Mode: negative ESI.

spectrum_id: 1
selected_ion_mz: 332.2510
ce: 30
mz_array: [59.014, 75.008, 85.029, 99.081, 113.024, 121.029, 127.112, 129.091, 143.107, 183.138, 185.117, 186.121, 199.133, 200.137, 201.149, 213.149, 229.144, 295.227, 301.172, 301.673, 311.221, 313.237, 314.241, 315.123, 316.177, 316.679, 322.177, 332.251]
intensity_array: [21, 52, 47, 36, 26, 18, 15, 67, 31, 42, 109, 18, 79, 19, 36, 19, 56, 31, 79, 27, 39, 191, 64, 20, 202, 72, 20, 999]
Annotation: C18H35O5-; most likely C18H36O5 as [M-H]-. No structure assigned. What was isolated is the M+1 isotope of that ion. Estimated probability 0.92. The spectrum may be mixed. tR 244 s.

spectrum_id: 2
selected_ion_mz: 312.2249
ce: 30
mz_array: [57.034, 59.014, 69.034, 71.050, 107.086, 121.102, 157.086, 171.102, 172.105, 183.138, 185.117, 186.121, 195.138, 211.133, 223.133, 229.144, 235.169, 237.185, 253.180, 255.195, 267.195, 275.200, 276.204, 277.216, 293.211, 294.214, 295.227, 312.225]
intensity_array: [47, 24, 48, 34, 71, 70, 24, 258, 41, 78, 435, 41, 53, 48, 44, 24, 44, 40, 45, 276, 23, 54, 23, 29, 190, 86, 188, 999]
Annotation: Ion formula C18H31O4-; adduct and structure open. What was isolated is the M+1 isotope of that ion. Estimated probability 0.90. tR 245 s.

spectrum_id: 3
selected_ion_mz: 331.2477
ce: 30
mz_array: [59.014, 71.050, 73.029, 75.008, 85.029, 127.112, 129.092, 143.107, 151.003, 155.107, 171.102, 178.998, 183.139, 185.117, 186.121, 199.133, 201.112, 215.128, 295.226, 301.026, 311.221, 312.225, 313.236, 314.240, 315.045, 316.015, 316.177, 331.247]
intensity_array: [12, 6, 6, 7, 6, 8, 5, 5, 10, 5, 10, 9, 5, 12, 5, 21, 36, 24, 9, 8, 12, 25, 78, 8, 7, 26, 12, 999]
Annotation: Neutral losses: H2O to 313.236, 2 H2O to 295.226. Tentatively 9,10,12-trihydroxyoctadecanoic acid, CCCCCCC(O)CC(O)C(O)CCCCCCCC(=O)O or a related isomer (C18H36O5, [M-H]-). Class: Fatty Acyls. Estimated probability 0.51. tR 247 s.
Ranked candidates for C18H36O5 [M-H]-: 9,10,12-trihydroxyoctadecanoic acid, CCCCCCC(O)CC(O)C(O)CCCCCCCC(=O)O (21%); Isophloionolic acid, O=C(O)CCCCCCCC(O)C(O)CCCCCCCCO (5%); 9,10,15-trihydroxyoctadecanoic acid, CCCC(O)CCCCC(O)C(O)CCCCCCCC(=O)O (4%); none of these (70%)

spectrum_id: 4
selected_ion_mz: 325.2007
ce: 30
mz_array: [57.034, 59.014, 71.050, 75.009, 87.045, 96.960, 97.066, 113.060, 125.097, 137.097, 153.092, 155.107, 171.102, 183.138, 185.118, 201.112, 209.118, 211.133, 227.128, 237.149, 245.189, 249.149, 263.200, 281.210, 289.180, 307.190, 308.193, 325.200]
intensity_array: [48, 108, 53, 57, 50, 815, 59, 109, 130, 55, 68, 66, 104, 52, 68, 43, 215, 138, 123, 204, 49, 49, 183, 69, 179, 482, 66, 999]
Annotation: Neutral losses: H2O to 307.190, 2 H2O to 289.180. Ion formula C18H29O5-; adduct and structure open. May be an in-source fragment. Estimated probability 1.00. tR 249 s.

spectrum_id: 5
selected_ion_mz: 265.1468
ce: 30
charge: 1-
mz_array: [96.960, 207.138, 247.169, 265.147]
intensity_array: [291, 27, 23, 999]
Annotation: C12H25O4S-; most likely C12H26O4S as [M-H]-. No structure assigned. Class: Organic sulfuric acids and derivatives. Estimated probability 0.83. tR 252 s.
Ranked candidates for C12H26O4S [M-H]-: Dodecyl sulfate, CCCCCCCCCCCCOS(=O)(=O)O (30%); none of these (70%)

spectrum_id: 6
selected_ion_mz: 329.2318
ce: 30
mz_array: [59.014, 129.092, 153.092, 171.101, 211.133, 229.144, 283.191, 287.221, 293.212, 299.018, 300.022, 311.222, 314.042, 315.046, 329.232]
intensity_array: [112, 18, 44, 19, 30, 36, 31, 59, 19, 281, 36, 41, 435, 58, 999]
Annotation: Neutral losses: C2H2O to 287.221. C18H33O5-; most likely C18H34O5 as [M-H]-. No structure assigned. tR 253 s.

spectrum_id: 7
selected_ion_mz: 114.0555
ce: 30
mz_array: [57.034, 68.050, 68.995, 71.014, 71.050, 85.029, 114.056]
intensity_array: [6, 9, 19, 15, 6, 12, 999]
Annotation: Neutral losses: HNCO to 71.050, CH2O2 to 68.050. Ion formula C5H8NO2-; adduct and structure open. Class: Carboxylic acids and derivatives. Estimated probability 1.00. tR 254 s.

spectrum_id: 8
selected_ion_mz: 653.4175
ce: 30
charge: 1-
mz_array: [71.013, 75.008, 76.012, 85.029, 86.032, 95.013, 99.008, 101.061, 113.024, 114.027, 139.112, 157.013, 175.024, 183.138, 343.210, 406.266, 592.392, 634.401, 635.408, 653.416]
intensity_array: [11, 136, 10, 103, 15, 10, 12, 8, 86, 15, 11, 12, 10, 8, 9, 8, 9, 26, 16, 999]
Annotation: Neutral losses: H2O to 635.408. Small ions: 157.013 C6H5O5-, 139.112 C9H15O-, 113.024 C5H5O3-, 99.008 C4H3O3-, 95.013 C5H3O2-, 85.029 C4H5O2-, 75.008 C2H3O3-, 71.013 C3H3O2-. Commonly read as 113.024 (hexuronic acid or hexose fragment), though other structures fit. Candidate ion formulas, none certain: C35H61N2O7S- 0.15. tR 255 s.

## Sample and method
Organism: Medicago sativa (alfalfa silage)
Acquired on: Thermo Orbitrap Exploris 120
Preparation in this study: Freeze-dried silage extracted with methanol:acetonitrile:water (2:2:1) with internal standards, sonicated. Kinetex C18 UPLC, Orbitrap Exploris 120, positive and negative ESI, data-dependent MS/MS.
Material: alfalfa silage
Method: negative mode
Treatment: no inoculation (water spray control)
Sample: chromatography: Reversed phase; Phenomenex Kinetex HILIC (50 x 2.1 mm, 2.6 μm); factor: No inoculation
Study: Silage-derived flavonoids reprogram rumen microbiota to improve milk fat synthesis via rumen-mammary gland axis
